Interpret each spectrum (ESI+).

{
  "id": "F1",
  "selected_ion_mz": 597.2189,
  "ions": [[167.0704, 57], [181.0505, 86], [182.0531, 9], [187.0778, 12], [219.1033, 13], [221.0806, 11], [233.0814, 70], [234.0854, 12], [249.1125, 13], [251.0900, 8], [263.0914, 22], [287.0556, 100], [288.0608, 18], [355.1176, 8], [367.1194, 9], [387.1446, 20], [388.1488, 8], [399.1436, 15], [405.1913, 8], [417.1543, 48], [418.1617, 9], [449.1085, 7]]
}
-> Tentatively COc1cc(C(=O)C2COC(c3cc(OC)c(OC4OC(CO)C(O)C(O)C4O)c(OC)c3)C2CO)cc(OC)c1O or a related isomer (C28H36O14, [M+H]+). Retention 3.8 min.
Assigned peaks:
- m/z 167.0704 C9H11O3+
- m/z 181.0505 C9H9O4+
- m/z 219.1033 C13H15O3+
- m/z 221.0806 C12H13O4+
- m/z 233.0814 C13H13O4+
- m/z 249.1125 C14H17O4+
- m/z 263.0914 C14H15O5+
- m/z 287.0556 C15H11O6+
- m/z 355.1176 C20H19O6+
- m/z 387.1446 C21H23O7+
- m/z 399.1436 C22H23O7+
- m/z 405.1913 C22H29O7+
- m/z 417.1543 C22H25O8+
- m/z 449.1085 C21H21O11+

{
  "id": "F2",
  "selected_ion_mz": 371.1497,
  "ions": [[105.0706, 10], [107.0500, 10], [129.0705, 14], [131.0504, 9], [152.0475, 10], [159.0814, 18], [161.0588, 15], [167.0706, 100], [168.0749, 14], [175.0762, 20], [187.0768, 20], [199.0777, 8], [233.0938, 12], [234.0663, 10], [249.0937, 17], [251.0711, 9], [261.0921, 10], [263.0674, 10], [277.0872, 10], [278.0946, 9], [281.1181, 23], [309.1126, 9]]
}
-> Best ion formula, uncertain: C21H23O6+. Retention 3.9 min.
Chance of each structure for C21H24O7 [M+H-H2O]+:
- Simulanol, COc1cc(C2Oc3c(OC)cc(C=CCO)cc3C2CO)cc(OC)c1O, p=20%
- other, p=80%
Assigned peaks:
- m/z 105.0706 C8H9+
- m/z 107.0500 C7H7O+
- m/z 129.0705 C10H9+
- m/z 131.0504 C9H7O+
- m/z 159.0814 C11H11O+
- m/z 167.0706 C9H11O3+
- m/z 175.0762 C11H11O2+
- m/z 187.0768 C12H11O2+
- m/z 199.0777 C13H11O2+
- m/z 249.0937 C17H13O2+
- m/z 251.0711 C16H11O3+
- m/z 261.0921 C18H13O2+
- m/z 277.0872 C18H13O3+ loss of C3H10O3
- m/z 281.1181 C18H17O3+ loss of C3H6O3
- m/z 309.1126 C19H17O4+ loss of C2H6O2

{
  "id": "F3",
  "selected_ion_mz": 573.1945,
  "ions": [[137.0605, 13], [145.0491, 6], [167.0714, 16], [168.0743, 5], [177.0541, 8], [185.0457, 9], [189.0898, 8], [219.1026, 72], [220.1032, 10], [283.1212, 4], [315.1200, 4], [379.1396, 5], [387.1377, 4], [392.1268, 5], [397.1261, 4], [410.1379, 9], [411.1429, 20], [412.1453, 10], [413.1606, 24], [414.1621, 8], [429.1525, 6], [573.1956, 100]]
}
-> Best ion formula, uncertain: C27H34NaO12+. Retention 3.9 min.
Assigned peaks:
- m/z 167.0714 C9H11O3+
- m/z 177.0541 C8H10NaO3+
- m/z 185.0457 C8H9O5+
- m/z 189.0898 C10H14NaO2+
- m/z 219.1026 C13H15O3+
- m/z 397.1261 C20H22NaO7+
- m/z 410.1379 C21H23NaO7+•
- m/z 411.1429 C21H24NaO7+
- m/z 429.1525 C21H26NaO8+
- m/z 573.1956 C27H34NaO12+ (precursor)

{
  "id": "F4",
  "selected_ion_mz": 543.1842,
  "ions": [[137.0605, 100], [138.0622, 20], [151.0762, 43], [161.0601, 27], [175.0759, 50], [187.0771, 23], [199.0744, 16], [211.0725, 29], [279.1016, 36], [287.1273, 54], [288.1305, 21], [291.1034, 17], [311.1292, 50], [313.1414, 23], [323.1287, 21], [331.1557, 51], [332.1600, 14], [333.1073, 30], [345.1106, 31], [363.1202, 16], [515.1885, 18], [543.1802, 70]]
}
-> Mass differences fit CO to 515.1885, C6H12O6 to 363.1202. No formula scored well. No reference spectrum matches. Retention 4.0 min.

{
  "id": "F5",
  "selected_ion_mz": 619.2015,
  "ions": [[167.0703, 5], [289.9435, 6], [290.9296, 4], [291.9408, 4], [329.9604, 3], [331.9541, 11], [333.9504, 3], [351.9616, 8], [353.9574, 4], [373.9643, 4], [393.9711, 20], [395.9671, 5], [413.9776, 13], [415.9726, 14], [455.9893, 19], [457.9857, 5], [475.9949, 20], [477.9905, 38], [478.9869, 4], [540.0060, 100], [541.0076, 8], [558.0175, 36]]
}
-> Ion formula C28H36NaO14+; adduct and structure open. Another ion of the same compound would help confirm this. Some main peaks are unassigned, so the spectrum may be mixed. Retention 4.0 min.

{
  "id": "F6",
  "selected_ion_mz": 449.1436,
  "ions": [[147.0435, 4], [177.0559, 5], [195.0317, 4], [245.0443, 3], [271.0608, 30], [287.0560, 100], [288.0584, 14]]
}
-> C22H25O10+; most likely C22H24O10 as [M+H]+. No structure assigned. Retention 4.1 min.
Assigned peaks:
- m/z 177.0559 C10H9O3+
- m/z 271.0608 C15H11O5+
- m/z 287.0560 C15H11O6+

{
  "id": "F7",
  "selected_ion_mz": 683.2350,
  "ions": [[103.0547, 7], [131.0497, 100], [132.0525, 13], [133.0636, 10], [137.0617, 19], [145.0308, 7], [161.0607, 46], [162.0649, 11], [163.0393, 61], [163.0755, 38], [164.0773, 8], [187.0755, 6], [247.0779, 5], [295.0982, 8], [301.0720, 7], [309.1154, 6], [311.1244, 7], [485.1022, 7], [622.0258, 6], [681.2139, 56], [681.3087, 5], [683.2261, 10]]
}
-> C35H39O14+; most likely C35H38O14 as [M+H]+. No structure assigned. Retention 4.1 min.
Assigned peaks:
- m/z 103.0547 C8H7+
- m/z 131.0497 C9H7O+
- m/z 161.0607 C10H9O2+
- m/z 163.0393 C9H7O3+
- m/z 163.0755 C10H11O2+
- m/z 187.0755 C12H11O2+
- m/z 247.0779 C17H11O2+
- m/z 295.0982 C18H15O4+
- m/z 301.0720 C16H13O6+
- m/z 309.1154 C19H17O4+

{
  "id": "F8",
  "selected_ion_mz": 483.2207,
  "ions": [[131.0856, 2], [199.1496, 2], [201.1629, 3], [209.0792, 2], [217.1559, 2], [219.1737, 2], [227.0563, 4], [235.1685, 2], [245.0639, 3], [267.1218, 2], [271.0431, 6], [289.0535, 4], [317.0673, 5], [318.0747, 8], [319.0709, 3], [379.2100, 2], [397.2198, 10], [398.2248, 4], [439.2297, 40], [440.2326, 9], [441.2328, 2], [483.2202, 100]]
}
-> C22H36NaO10+; most likely C22H36O10 as [M+Na]+. No structure assigned. A better scan would help confirm this. Retention 4.3 min.
Assigned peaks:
- m/z 131.0856 C10H11+
- m/z 199.1496 C15H19+
- m/z 209.0792 C9H14NaO4+
- m/z 219.1737 C13H24NaO+
- m/z 227.0563 C10H11O6+
- m/z 235.1685 C13H24NaO2+
- m/z 245.0639 C8H14NaO7+
- m/z 267.1218 C12H20NaO5+
- m/z 271.0431 C9H12NaO8+
- m/z 289.0535 C9H14NaO9+
- m/z 379.2100 C19H32NaO6+
- m/z 397.2198 C19H34NaO7+ loss of C3H2O3
- m/z 439.2297 C21H36NaO8+ loss of CO2
- m/z 483.2202 C22H36NaO10+ (precursor)

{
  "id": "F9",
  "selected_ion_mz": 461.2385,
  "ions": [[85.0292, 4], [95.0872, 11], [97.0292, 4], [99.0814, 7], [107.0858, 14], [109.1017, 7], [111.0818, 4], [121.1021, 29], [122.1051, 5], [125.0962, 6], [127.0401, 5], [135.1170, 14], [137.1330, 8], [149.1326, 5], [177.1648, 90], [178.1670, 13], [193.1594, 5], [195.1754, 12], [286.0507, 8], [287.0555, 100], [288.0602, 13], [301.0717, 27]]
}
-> C22H37O10+; most likely C22H36O10 as [M+H]+. No structure assigned. Some main peaks are unassigned, so the spectrum may be mixed. Retention 4.3 min.

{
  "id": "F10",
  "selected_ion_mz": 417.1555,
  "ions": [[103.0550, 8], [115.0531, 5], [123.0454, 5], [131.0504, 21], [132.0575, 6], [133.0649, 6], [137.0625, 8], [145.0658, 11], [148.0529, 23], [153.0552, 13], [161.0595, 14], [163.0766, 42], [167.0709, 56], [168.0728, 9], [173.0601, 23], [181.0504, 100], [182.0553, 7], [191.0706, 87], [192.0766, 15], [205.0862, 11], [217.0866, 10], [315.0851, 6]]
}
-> Best ion formula, uncertain: C22H25O8+. Retention 4.3 min.
Assigned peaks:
- m/z 103.0550 C8H7+
- m/z 131.0504 C9H7O+
- m/z 133.0649 C9H9O+
- m/z 145.0658 C10H9O+
- m/z 148.0529 C9H8O2+•
- m/z 153.0552 C8H9O3+
- m/z 161.0595 C10H9O2+
- m/z 163.0766 C10H11O2+
- m/z 167.0709 C9H11O3+
- m/z 173.0601 C11H9O2+
- m/z 181.0504 C9H9O4+
- m/z 191.0706 C11H11O3+
- m/z 205.0862 C12H13O3+
- m/z 217.0866 C13H13O3+

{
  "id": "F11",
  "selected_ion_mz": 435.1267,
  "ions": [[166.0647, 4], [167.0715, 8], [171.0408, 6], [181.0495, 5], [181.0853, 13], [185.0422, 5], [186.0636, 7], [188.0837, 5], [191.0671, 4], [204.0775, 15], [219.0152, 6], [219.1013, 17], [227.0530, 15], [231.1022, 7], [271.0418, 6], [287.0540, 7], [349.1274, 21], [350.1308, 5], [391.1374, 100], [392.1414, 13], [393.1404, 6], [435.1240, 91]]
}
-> Mass differences fit CO2 to 391.1374, C3H2O3 to 349.1274. Small ions: 171.0408 C6H7N2O4+. Ranked ion formulas (unconfirmed): C17H19N6O8+ (87% of fragment height). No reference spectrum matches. Retention 4.5 min.

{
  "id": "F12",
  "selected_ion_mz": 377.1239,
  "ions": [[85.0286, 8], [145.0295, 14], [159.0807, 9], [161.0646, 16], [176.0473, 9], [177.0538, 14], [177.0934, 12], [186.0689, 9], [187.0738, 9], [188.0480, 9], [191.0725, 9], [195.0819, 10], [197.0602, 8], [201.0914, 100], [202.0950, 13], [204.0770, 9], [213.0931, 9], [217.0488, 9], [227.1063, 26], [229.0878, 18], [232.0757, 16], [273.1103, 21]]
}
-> C19H21O8+; most likely C19H20O8 as [M+H]+. No structure assigned. Retention 4.5 min.
Assigned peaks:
- m/z 85.0286 C4H5O2+
- m/z 145.0295 C9H5O2+
- m/z 159.0807 C11H11O+
- m/z 191.0725 C11H11O3+
- m/z 195.0819 C14H11O+
- m/z 197.0602 C13H9O2+
- m/z 201.0914 C13H13O2+
- m/z 213.0931 C14H13O2+
- m/z 229.0878 C14H13O3+
- m/z 232.0757 C13H12O4+•

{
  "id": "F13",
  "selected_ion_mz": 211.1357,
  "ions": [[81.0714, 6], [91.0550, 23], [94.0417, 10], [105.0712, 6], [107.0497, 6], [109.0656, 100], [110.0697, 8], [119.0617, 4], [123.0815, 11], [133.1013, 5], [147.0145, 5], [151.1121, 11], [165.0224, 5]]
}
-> Small ions: 123.0815 C8H11O+, 105.0712 C8H9+, 81.0714 C6H9+. No formula scored well. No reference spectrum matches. Retention 4.8 min.

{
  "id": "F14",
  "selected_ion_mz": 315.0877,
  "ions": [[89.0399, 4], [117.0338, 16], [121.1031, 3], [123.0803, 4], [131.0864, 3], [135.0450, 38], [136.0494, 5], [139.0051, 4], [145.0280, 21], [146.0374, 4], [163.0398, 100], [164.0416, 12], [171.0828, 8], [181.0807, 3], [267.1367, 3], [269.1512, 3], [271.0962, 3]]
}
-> C17H15O6+; most likely C17H14O6 as [M+H]+. No structure assigned. Retention 5.0 min.
Chance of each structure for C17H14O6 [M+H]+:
- 3,4-Dihydroxycinnamoyl-(Z)-2-(3,4-dihydroxyphenyl)ethenol, O=C(C=Cc1ccc(O)c(O)c1)OC=Cc1ccc(O)c(O)c1, p=27%
- O=C(C=Cc1ccc(O)c(O)c1)Cc1ccc(O)cc1C(=O)O, p=6%
- O=C(C=Cc1ccc(O)c(O)c1)OC=Cc1cc(O)cc(O)c1, p=4%
- other, p=63%
Assigned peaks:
- m/z 117.0338 C8H5O+
- m/z 135.0450 C8H7O2+
- m/z 163.0398 C9H7O3+

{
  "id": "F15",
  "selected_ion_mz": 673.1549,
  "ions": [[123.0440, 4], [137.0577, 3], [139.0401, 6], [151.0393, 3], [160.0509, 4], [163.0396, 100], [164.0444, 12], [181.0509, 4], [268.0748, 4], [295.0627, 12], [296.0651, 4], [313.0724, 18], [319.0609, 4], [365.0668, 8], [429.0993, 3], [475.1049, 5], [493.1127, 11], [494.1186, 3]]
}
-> C35H29O14+; most likely C35H28O14 as [M+H]+. No structure assigned. A better scan would help confirm this. Retention 5.3 min.
Assigned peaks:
- m/z 139.0401 C7H7O3+
- m/z 163.0396 C9H7O3+
- m/z 181.0509 C9H9O4+
- m/z 295.0627 C17H11O5+
- m/z 313.0724 C17H13O6+
- m/z 365.0668 C20H13O7+
- m/z 475.1049 C26H19O9+

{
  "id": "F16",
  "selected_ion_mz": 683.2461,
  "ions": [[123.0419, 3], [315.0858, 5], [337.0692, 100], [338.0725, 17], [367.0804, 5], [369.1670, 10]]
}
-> Ranked ion formulas (unconfirmed): C37H40NaO11+ (92% of fragment height). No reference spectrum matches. Retention 5.5 min.

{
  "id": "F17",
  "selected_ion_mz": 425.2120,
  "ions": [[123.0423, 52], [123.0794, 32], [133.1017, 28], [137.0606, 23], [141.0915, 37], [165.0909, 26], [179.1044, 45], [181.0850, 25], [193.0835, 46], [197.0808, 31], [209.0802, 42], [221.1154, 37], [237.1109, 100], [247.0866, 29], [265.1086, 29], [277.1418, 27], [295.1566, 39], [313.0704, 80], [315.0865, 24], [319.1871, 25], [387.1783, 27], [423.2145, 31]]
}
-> Small ions: 133.1017 C10H13+. No formula scored well. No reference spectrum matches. Retention 6.3 min.

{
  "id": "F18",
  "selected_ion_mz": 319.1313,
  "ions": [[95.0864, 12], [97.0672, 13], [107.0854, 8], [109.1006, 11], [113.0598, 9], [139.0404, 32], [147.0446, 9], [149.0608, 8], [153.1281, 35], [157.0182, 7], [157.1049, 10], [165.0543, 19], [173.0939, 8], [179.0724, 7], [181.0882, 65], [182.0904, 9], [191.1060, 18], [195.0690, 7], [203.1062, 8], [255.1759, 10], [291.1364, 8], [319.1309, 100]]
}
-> Ion formula C19H20NaO3+; adduct and structure open. Another ion of the same compound would help confirm this. Retention 6.4 min.

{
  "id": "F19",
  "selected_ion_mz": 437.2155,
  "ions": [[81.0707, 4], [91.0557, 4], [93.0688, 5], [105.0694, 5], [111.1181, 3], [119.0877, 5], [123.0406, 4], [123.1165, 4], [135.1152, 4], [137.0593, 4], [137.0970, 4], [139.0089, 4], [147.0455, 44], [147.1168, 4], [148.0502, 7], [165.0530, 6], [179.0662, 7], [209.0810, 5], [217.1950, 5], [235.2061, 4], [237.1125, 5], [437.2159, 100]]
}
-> Small ions: 111.1181 C8H15+, 91.0557 C7H7+, 81.0707 C6H9+. No formula scored well. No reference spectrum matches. Retention 6.5 min.

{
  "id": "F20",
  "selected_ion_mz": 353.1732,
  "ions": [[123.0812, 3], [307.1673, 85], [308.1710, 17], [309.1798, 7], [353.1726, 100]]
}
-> C20H26NaO4+; most likely C20H26O4 as [M+Na]+. No structure assigned. Retention 6.6 min.
Assigned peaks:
- m/z 307.1673 C19H24NaO2+ loss of CH2O2
- m/z 353.1726 C20H26NaO4+ (precursor)

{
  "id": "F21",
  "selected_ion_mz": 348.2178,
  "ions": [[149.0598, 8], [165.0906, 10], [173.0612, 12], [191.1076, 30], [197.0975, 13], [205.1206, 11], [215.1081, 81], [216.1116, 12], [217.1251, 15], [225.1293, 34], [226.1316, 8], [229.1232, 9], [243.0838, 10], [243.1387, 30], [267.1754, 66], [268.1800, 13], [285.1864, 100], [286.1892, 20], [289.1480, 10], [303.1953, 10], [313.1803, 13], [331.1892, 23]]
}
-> [M+NH4]+ of C20H26O4; probably Carnosol, CC(C)c1cc2c(c(O)c1O)C13CCCC(C)(C)C1CC2OC3=O or a near isomer. Retention 6.7 min.
Chance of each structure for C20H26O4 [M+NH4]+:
- Carnosol, CC(C)c1cc2c(c(O)c1O)C13CCCC(C)(C)C1CC2OC3=O, p=49%
- CC(C)c1cc(O)c2c(c1O)C1CC3C(C)(C)CCCC23C(=O)O1, p=12%
- CC(C)c1c(O)cc2c(c1O)C1CC3C(C)(C)CCCC23C(=O)O1, p=5%
- other, p=34%
Assigned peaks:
- m/z 149.0598 C9H9O2+
- m/z 173.0612 C11H9O2+
- m/z 191.1076 C12H15O2+
- m/z 215.1081 C14H15O2+
- m/z 229.1232 C15H17O2+
- m/z 243.1387 C16H19O2+
- m/z 267.1754 C19H23O+ loss of CH7NO3
- m/z 285.1864 C19H25O2+ loss of CH5NO2
- m/z 303.1953 C19H27O3+ loss of CH3NO
- m/z 313.1803 C20H25O3+ loss of H2O + NH3

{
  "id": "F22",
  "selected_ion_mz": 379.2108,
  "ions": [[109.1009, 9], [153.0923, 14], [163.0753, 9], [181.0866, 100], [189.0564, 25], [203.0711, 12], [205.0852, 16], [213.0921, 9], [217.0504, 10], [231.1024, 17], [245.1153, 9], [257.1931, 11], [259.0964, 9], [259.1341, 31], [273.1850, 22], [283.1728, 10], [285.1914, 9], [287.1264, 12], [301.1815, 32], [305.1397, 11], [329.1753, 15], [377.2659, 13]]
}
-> Best ion formula, uncertain: C21H31O6+. Retention 6.7 min.
Assigned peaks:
- m/z 109.1009 C8H13+
- m/z 153.0923 C9H13O2+
- m/z 163.0753 C10H11O2+
- m/z 181.0866 C10H13O3+
- m/z 189.0564 C11H9O3+
- m/z 203.0711 C12H11O3+
- m/z 231.1024 C14H15O3+
- m/z 257.1931 C18H25O+
- m/z 259.1341 C16H19O3+
- m/z 273.1850 C18H25O2+
- m/z 301.1815 C19H25O3+ loss of C2H6O3
- m/z 305.1397 C17H21O5+ loss of C4H10O
- m/z 329.1753 C20H25O4+ loss of CH6O2

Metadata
Species named by the depositors: Homo sapiens
Mass spectrometer: maXis
Preparation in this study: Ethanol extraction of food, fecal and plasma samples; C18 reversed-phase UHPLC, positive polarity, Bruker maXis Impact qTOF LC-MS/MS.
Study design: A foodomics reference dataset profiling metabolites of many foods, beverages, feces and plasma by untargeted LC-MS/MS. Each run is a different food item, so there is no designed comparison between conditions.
Material: rosemary
Method: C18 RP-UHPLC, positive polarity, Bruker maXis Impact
Extract: ethanol
Study: CIAO C18-LC-MS/MS Positive Polarity
